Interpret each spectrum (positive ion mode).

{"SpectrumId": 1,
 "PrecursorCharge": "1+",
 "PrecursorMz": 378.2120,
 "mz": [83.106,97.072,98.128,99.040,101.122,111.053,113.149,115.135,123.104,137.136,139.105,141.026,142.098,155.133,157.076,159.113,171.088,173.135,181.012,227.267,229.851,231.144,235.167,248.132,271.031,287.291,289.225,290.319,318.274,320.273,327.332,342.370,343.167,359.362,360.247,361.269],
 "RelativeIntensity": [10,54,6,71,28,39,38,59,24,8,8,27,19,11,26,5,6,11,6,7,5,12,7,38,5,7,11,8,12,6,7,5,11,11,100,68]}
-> Low-mass fragments fit 171.088 C6H11N4O2+, 159.113 C7H15N2O2+, 157.076 C10H9N2+. RT 5.1 min.

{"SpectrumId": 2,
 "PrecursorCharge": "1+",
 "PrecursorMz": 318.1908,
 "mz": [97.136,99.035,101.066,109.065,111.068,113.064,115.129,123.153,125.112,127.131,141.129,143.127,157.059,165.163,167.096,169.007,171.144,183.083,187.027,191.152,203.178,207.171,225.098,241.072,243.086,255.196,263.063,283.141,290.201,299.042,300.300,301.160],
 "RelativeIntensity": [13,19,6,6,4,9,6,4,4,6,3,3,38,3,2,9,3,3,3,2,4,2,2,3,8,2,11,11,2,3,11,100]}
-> The ion is C15H28NO6+. A better scan would help confirm this. RT 5.2 min.

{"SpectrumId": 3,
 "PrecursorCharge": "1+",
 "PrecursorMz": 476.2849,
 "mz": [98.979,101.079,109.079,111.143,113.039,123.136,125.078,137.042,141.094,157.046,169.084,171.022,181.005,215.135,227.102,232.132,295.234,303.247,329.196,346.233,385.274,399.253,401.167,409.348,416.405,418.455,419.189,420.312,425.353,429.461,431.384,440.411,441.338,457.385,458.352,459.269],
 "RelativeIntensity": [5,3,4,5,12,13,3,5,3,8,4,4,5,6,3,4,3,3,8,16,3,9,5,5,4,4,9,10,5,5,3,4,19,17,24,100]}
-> Tentative composition C23H42NO9+. A better scan would help confirm this. Much of the strong signal is not assigned to this ion. RT 5.2 min.

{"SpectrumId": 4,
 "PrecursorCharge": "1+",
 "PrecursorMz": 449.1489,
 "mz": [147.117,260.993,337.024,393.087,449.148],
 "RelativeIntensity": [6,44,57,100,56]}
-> Mass differences fit C4H8 to 393.087. Low-mass fragments fit 147.117 C11H15+. Candidate ion formulas, none certain: C20H25N4O6S+, score 0.32. RT 5.2 min.

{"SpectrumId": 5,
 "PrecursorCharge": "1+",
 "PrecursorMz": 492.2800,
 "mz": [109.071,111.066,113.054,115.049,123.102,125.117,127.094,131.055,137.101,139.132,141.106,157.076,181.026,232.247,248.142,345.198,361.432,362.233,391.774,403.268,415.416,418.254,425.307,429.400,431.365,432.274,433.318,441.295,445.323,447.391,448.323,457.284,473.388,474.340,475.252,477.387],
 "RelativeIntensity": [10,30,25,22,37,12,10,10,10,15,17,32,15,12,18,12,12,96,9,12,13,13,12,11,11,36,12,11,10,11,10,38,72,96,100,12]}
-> The ion is C23H42NO10+. A better scan would help confirm this. Much of the strong signal is not assigned to this ion. RT 5.2 min.

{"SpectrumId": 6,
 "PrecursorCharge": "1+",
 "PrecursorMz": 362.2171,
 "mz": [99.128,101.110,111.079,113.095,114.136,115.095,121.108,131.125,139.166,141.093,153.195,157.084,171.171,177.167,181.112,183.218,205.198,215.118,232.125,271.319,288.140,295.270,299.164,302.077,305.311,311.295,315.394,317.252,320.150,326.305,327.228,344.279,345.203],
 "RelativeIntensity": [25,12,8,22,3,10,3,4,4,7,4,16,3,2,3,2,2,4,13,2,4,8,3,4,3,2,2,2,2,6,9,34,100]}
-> The ion is C17H32NO7+. A better scan would help confirm this. Much of the strong signal is not assigned to this ion. RT 5.3 min.

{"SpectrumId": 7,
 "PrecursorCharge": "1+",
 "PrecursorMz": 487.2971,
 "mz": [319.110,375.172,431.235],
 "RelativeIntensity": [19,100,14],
 "ann": ["C17H20O4P+","C21H28O4P+","C25H36O4P+ (C4H8 lost)"]}
-> [M+H]+ of C29H43O4P; best candidate, uncertain: CC(C)(C)c1cc2c(c(C(C)(C)C)c1)OP(=O)(O)Oc1c(cc(C(C)(C)C)cc1C(C)(C)C)C2. Class: Organic phosphoric acids and derivatives. RT 5.5 min.
Candidates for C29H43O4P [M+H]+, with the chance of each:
CC(C)(C)c1cc2c(c(C(C)(C)C)c1)OP(=O)(O)Oc1c(cc(C(C)(C)C)cc1C(C)(C)C)C2 (54%)
CC(C)(C)c1ccc2c(C(C)(C)C)c1Cc1c(C(C)(C)C)ccc(c1C(C)(C)C)OP(=O)(O)O2 (4%)
COP1(=O)Oc2c(cc(C(C)(C)C)cc2C(C)(C)C)-c2cc(C(C)(C)C)cc(C(C)(C)C)c2O1 (4%)
CC(C)(C)c1cc2c(c(C(C)(C)C)c1)Cc1c(cc(C(C)(C)C)cc1C(C)(C)C)OP(=O)(O)O2 (4%)
other (34%)

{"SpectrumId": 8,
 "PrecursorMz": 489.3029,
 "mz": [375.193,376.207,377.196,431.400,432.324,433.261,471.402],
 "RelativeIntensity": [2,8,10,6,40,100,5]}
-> Tentative composition C29H44O4P+. What was isolated is the M+2 isotope of that ion. RT 5.8 min.

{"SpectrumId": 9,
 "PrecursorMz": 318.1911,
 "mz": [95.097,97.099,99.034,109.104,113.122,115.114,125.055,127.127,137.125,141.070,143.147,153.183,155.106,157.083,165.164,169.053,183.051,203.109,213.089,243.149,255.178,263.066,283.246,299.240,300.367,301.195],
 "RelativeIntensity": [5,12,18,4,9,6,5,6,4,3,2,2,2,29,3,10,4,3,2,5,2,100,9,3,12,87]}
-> The ion is C15H28NO6+. A better scan would help confirm this. Much of the strong signal is not assigned to this ion. RT 5.8 min.

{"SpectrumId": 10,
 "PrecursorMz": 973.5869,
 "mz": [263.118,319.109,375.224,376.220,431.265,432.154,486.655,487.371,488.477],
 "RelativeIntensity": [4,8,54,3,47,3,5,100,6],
 "ann": ["C8H25O5P2+","C17H20O4P+","","","","","","",""]}
-> Tentative composition C58H87O8P2+. A better scan would help confirm this. RT 6.1 min.
Candidates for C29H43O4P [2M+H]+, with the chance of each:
CC(C)(C)c1cc2c(c(C(C)(C)C)c1)OP(=O)(O)Oc1c(cc(C(C)(C)C)cc1C(C)(C)C)C2 (30%)
other (70%)

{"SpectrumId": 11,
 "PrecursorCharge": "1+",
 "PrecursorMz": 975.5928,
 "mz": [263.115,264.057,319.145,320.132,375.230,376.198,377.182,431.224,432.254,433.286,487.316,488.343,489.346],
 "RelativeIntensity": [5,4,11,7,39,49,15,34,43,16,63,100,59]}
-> Tentative composition C58H87O8P2+. What was isolated is the M+2 isotope of that ion. RT 6.1 min.

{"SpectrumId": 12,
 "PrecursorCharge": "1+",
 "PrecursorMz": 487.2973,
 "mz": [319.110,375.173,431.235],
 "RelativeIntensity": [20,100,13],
 "ann": ["C17H20O4P+","C21H28O4P+","C25H36O4P+ (C4H8 lost)"]}
-> [M+H]+ of C29H43O4P; best candidate, uncertain: CC(C)(C)c1cc2c(c(C(C)(C)C)c1)OP(=O)(O)Oc1c(cc(C(C)(C)C)cc1C(C)(C)C)C2. Class: Organic phosphoric acids and derivatives. RT 6.3 min.
Candidates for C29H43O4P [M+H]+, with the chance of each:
CC(C)(C)c1cc2c(c(C(C)(C)C)c1)OP(=O)(O)Oc1c(cc(C(C)(C)C)cc1C(C)(C)C)C2 (54%)
CC(C)(C)c1ccc2c(C(C)(C)C)c1Cc1c(C(C)(C)C)ccc(c1C(C)(C)C)OP(=O)(O)O2 (4%)
COP1(=O)Oc2c(cc(C(C)(C)C)cc2C(C)(C)C)-c2cc(C(C)(C)C)cc(C(C)(C)C)c2O1 (4%)
CC(C)(C)c1cc2c(c(C(C)(C)C)c1)Cc1c(cc(C(C)(C)C)cc1C(C)(C)C)OP(=O)(O)O2 (4%)
other (34%)

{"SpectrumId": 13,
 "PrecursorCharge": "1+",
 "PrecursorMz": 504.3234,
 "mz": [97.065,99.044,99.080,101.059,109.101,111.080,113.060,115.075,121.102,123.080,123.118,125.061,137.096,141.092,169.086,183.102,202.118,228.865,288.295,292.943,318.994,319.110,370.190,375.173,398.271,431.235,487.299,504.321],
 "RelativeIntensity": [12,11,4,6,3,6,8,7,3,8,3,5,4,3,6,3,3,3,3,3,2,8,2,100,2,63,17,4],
 "ann": ["C6H9O+","","C6H11O+","","","C7H11O+","","","","C8H11O+","","","","","","","","","","","","C17H20O4P+","","C21H28O4P+","","C25H36O4P+ (C4H11N lost)","C29H44O4P+ (NH3 lost)","precursor"]}
-> Tentative composition C29H47NO4P+. RT 6.3 min.
Candidates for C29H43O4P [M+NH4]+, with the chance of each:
CC(C)(C)c1cc2c(c(C(C)(C)C)c1)OP(=O)(O)Oc1c(cc(C(C)(C)C)cc1C(C)(C)C)C2 (47%)
other (53%)

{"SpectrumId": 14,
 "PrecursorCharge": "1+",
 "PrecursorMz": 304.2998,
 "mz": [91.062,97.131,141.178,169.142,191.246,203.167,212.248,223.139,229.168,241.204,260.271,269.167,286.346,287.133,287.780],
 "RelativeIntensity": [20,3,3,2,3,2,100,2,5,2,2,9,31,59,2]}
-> Tentative composition C21H38N+. A better scan would help confirm this. RT 6.4 min.

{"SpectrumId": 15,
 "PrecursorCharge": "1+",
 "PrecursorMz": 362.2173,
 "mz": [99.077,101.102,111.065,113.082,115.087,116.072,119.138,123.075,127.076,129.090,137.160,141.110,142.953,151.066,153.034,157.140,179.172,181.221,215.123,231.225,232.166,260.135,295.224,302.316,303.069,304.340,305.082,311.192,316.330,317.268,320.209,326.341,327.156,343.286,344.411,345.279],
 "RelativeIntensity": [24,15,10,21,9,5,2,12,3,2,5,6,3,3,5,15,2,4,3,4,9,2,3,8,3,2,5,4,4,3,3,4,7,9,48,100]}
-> The ion is C17H32NO7+. A better scan would help confirm this. Much of the strong signal is not assigned to this ion. RT 6.4 min.

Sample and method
Organism or sample type: Homo sapiens
MS platform: LTQ Orbitrap Velos
Preparation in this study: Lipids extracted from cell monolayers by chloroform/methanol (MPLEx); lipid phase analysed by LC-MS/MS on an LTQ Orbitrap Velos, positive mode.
Run details: time: 8 h; treatment: mock infection (no virus); extract: chloroform/methanol lipid phase (MPLEx); material: hepatocarcinoma cell line cells; method: lipidomics LC-MS/MS positive mode, LTQ Orbitrap Velos
Data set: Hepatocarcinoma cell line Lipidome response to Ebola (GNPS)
